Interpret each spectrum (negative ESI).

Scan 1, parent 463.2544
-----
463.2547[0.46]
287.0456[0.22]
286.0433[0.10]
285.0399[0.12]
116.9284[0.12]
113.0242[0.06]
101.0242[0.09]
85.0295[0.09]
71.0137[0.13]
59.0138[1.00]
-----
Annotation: Tentative composition C22H39O10-. (p = 0.57).
Peaks: 59.0138 = C2H3O2-; 71.0137 = C3H3O2-; 85.0295 = C4H5O2-; 101.0242 = C4H5O3-; 113.0242 = C5H5O3-; 463.2547 = C22H39O10- precursor

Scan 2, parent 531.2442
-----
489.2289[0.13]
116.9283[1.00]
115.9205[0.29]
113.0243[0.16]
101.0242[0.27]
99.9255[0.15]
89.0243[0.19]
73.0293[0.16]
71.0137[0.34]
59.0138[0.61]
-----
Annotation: Fragments with one fitting formula: 113.0243 C5H5O3-, 101.0242 C4H5O3-, 89.0243 C3H5O3-, 73.0293 C3H5O2-, 71.0137 C3H3O2-, 59.0138 C2H3O2-. Often a marker: 113.0243 (hexuronic acid or hexose fragment), 89.0243 (lactate); isomers are possible. Formula: undetermined. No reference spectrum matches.

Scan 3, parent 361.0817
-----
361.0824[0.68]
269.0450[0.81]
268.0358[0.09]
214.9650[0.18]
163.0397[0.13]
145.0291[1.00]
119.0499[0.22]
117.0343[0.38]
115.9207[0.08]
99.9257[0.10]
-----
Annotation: Candidate ion formulas, none certain: C12H17N4O7S- (75% of fragment height). Top candidate: [M-H]- of C12H18N4O7S. If C12H17N4O7S-: main product ions: 269.0450 C7H13N2O7S-, 163.0397 C9H7O3-, 145.0291 C9H5O2-, 119.0499 C8H7O-, 117.0343 C8H5O-. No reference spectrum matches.

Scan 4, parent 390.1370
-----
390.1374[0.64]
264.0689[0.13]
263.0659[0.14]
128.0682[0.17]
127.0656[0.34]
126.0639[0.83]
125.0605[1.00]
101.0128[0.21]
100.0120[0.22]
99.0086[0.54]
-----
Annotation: Fragments with one fitting formula: 125.0605 C7H9O2-, 99.0086 C4H3O3-. Formula: undetermined. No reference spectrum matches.

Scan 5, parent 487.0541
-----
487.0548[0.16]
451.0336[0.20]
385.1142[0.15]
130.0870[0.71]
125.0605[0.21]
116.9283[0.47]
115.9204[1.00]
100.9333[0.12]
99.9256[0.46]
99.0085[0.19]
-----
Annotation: Neutral losses: 2 H2O to 451.0336. Fragments with one fitting formula: 130.0870 C6H12NO2-, 125.0605 C7H9O2-, 99.0085 C4H3O3-. Formula: undetermined. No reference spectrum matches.

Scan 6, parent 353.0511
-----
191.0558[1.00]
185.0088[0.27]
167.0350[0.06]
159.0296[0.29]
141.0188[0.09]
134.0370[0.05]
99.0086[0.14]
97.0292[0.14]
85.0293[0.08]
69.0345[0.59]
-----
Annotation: Tentative composition C15H13O10-. (p = 0.51).
Peaks: 69.0345 = C4H5O-; 85.0293 = C4H5O2-; 97.0292 = C5H5O2-; 99.0086 = C4H3O3-; 141.0188 = C6H5O4-; 159.0296 = C6H7O5-; 167.0350 = C8H7O4-; 185.0088 = C7H5O6-

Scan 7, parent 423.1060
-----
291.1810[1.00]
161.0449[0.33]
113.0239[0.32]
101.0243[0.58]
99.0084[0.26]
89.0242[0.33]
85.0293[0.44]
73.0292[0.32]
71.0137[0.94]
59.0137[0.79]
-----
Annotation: Likely formula C17H24O10 ([M+Cl]-, ion C17H24ClO10-). Class: Organooxygen compounds. This ion alone may not settle the call. (p = 0.90).
Peaks: 59.0137 = C2H3O2-; 71.0137 = C3H3O2-; 73.0292 = C3H5O2-; 85.0293 = C4H5O2-; 89.0242 = C3H5O3-; 99.0084 = C4H3O3-; 101.0243 = C4H5O3-; 113.0239 = C5H5O3-; 161.0449 = C6H9O5-

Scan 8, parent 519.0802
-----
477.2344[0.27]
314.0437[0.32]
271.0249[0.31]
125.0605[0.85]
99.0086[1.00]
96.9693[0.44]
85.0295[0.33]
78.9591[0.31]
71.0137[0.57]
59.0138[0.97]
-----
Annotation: Fragments with one fitting formula: 125.0605 C7H9O2-, 99.0086 C4H3O3-, 85.0295 C4H5O2-, 71.0137 C3H3O2-, 59.0138 C2H3O2-. Candidate ion formulas, none certain: C23H20ClN2O10- (80% of fragment height). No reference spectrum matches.

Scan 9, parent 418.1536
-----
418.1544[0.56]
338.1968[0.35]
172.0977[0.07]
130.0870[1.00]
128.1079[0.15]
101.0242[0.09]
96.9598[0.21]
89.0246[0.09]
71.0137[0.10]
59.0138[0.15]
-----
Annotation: Neutral losses: SO3 to 338.1968. Candidate ion formulas, none certain: C18H28NO8S- (88% of fragment height). Top candidate: [M-H]- of C18H29NO8S. If C18H28NO8S-: assigned ions: 338.1968 C18H28NO5-, 172.0977 C8H14NO3-, 130.0870 C6H12NO2-, 128.1079 C7H14NO-, 101.0242 C4H5O3-, 96.9598 HO4S-, 89.0246 C3H5O3-, 71.0137 C3H3O2-, 59.0138 C2H3O2-. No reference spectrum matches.

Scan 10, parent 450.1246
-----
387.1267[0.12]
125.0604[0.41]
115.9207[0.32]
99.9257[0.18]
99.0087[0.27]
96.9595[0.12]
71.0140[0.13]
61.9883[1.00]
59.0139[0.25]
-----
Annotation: Fragments with one fitting formula: 125.0604 C7H9O2-, 99.0087 C4H3O3-, 71.0140 C3H3O2-, 59.0139 C2H3O2-. Formula: undetermined. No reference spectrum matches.

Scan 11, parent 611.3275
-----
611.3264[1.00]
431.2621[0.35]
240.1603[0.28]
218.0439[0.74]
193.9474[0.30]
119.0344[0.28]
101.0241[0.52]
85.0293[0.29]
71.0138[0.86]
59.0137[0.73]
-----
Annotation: Tentative composition C28H51O14-. (p = 0.61).
Peaks: 59.0137 = C2H3O2-; 71.0138 = C3H3O2-; 85.0293 = C4H5O2-; 101.0241 = C4H5O3-; 119.0344 = C4H7O4-; 611.3264 = C28H51O14- precursor

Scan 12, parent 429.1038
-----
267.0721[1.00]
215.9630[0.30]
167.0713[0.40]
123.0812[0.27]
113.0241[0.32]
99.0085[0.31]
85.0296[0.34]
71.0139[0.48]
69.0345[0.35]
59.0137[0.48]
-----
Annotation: Candidate ion formulas, none certain: C18H21O12- (91% of fragment height). Top candidate: [M-H]- of C18H22O12. If C18H21O12-: fragments: 267.0721 C9H15O9-, 167.0713 C9H11O3-, 123.0812 C8H11O-, 113.0241 C5H5O3-, 99.0085 C4H3O3-, 85.0296 C4H5O2-, 71.0139 C3H3O2-, 69.0345 C4H5O-, 59.0137 C2H3O2-. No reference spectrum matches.

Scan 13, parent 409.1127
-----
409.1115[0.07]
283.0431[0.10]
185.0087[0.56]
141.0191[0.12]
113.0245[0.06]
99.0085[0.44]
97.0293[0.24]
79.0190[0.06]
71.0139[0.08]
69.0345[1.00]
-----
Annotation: Tentative composition C19H21O10-. (p = 0.58).
Peaks: 69.0345 = C4H5O-; 71.0139 = C3H3O2-; 79.0190 = C5H3O-; 97.0293 = C5H5O2-; 99.0085 = C4H3O3-; 113.0245 = C5H5O3-; 141.0191 = C6H5O4-; 185.0087 = C7H5O6-; 409.1115 = C19H21O10- precursor

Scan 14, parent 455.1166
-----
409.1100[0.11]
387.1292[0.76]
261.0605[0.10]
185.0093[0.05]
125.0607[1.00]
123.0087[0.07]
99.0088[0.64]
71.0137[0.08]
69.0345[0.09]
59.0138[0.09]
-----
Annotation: Tentative composition C18H24NaO12-. This ion alone may not settle the call. (p = 0.83).
Peaks: 59.0138 = C2H3O2-; 69.0345 = C4H5O-; 71.0137 = C3H3O2-; 99.0088 = C4H3O3-; 125.0607 = C7H9O2-; 185.0093 = C7H5O6-; 261.0605 = C10H13O8-; 387.1292 = C17H23O10- (loss of CHNaO2); 409.1100 = C17H22NaO10- (loss of CH2O2)

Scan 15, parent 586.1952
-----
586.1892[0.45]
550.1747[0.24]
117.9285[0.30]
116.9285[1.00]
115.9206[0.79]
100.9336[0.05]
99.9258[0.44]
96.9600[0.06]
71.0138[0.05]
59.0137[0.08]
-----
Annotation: Neutral losses: 2 H2O to 550.1747. Fragments with one fitting formula: 59.0137 C2H3O2-. Formula: undetermined. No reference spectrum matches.

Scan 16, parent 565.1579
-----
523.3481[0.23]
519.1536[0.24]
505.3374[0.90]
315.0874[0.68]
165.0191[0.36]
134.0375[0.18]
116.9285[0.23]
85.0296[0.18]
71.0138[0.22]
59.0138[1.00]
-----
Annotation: Neutral losses: CH2O2 to 519.1536. Fragments with one fitting formula: 85.0296 C4H5O2-, 71.0138 C3H3O2-, 59.0138 C2H3O2-. Formula: undetermined. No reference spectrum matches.

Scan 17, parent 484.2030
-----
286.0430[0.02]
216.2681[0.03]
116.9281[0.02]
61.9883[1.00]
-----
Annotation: Candidate ion formulas, none certain: C19H34NO13- (63% of fragment height). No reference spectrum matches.

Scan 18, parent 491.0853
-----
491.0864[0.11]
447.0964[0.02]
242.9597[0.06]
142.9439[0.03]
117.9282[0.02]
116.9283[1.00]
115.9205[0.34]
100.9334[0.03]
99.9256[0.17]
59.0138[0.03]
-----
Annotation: Likely inorganic or metal-containing ion. (p = 0.80).

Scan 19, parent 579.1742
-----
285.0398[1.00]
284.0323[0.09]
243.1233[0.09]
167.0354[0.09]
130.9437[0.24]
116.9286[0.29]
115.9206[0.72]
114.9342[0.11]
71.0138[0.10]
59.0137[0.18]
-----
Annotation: Fragments with one fitting formula: 71.0138 C3H3O2-, 59.0137 C2H3O2-. Formula: undetermined. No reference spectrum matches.

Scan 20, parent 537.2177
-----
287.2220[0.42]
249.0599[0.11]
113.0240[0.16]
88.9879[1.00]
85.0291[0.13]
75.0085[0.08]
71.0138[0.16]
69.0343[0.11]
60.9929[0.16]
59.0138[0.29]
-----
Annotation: Likely formula C23H38O14 ([M-H]-, ion C23H37O14-). (p = 0.72).
Peaks: 59.0138 = C2H3O2-; 60.9929 = CHO3-; 69.0343 = C4H5O-; 71.0138 = C3H3O2-; 75.0085 = C2H3O3-; 85.0291 = C4H5O2-; 88.9879 = C2HO4-; 113.0240 = C5H5O3-; 287.2220 = C16H31O4-

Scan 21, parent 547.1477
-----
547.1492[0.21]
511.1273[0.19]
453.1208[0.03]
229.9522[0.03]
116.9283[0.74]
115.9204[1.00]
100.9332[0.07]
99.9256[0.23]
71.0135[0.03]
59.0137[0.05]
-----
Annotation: Neutral losses: 2 H2O to 511.1273. Fragments with one fitting formula: 59.0137 C2H3O2-. Formula: undetermined. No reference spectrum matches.

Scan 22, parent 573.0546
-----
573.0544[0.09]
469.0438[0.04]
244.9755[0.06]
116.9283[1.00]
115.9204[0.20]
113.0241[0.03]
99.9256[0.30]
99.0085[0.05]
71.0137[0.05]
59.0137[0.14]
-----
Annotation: Fragments with one fitting formula: 99.0085 C4H3O3-, 71.0137 C3H3O2-, 59.0137 C2H3O2-. Formula: undetermined. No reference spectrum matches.

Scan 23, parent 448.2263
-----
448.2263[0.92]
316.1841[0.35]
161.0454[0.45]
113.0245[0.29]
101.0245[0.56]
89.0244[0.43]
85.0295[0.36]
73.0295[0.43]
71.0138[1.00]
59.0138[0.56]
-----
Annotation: Likely formula C21H36O10 ([M-H]-, ion C21H35O10-). Class: Prenol lipids. What was isolated is the M+1 isotope of that ion. (p = 0.92).

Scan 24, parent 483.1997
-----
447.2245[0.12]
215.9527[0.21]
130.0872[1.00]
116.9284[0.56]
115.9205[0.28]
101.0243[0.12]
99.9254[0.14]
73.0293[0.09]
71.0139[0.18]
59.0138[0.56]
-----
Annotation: The ion is C21H36ClO10-. This ion alone may not settle the call. Some main peaks are unassigned, so the spectrum may be mixed.

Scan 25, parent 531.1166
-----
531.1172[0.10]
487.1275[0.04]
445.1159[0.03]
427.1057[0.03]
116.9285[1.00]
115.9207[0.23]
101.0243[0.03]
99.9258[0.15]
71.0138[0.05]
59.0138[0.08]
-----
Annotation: Fragments with one fitting formula: 71.0138 C3H3O2-, 59.0138 C2H3O2-. Formula: undetermined. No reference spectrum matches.

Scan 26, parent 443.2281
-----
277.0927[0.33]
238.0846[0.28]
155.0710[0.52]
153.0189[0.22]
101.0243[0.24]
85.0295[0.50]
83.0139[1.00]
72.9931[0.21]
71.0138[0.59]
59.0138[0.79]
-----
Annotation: Tentative composition C22H35O9-. (p = 0.81).
Peaks: 59.0138 = C2H3O2-; 71.0138 = C3H3O2-; 72.9931 = C2HO3-; 83.0139 = C4H3O2-; 85.0295 = C4H5O2-; 101.0243 = C4H5O3-; 153.0189 = C7H5O4-; 155.0710 = C8H11O3-; 238.0846 = C12H14O5-•; 277.0927 = C11H17O8-

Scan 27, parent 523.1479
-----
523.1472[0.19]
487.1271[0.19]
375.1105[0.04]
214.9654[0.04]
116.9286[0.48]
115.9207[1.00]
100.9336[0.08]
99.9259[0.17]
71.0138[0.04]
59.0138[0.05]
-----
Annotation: Neutral losses: 2 H2O to 487.1271. Fragments with one fitting formula: 59.0138 C2H3O2-. Formula: undetermined. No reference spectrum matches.

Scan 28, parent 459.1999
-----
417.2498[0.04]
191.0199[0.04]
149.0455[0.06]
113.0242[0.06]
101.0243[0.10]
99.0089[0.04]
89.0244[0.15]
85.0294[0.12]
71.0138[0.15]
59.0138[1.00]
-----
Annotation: Tentatively CCCCCCCCOC1OC(COC2OCC(O)C(O)C2O)C(O)C(O)C1O or a related isomer (C19H36O10, [M+Cl]-). Class: Fatty Acyls. (p = 0.57).
Chance of each structure for C19H36O10 [M+Cl]-: CCCCCCCCOC1OC(COC2OCC(O)C(O)C2O)C(O)C(O)C1O (0.06); CCCCCCCCOC1OC(CO)C(O)C(O)C1OC1OCC(O)C(O)C1O (0.06); CCCCCCCCOC1OC(COC2OC(CO)C(O)C2O)C(O)C(O)C1O (0.04); CCCCCCCCOC1OC(C(CO)OC2OC(CO)C(O)C2O)C(O)C1O (0.04); not listed (0.80)
Peaks: 59.0138 = C2H3O2-; 71.0138 = C3H3O2-; 85.0294 = C4H5O2-; 89.0244 = C3H5O3-; 101.0243 = C4H5O3-; 113.0242 = C5H5O3-; 149.0455 = C5H9O5-; 191.0199 = C6H7O7-

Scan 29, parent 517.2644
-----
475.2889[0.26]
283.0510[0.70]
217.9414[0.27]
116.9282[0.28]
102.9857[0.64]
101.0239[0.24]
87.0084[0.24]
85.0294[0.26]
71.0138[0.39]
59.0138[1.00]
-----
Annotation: Tentative composition C25H41O11-. (p = 0.72).
Peaks: 59.0138 = C2H3O2-; 71.0138 = C3H3O2-; 85.0294 = C4H5O2-; 87.0084 = C3H3O3-; 101.0239 = C4H5O3-

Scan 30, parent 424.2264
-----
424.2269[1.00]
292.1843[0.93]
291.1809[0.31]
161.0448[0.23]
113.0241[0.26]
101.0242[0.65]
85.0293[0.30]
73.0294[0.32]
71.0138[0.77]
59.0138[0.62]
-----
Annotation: The ion is C19H35O10-. Class: Fatty Acyls. What was isolated is the M+1 isotope of that ion. (p = 0.98).
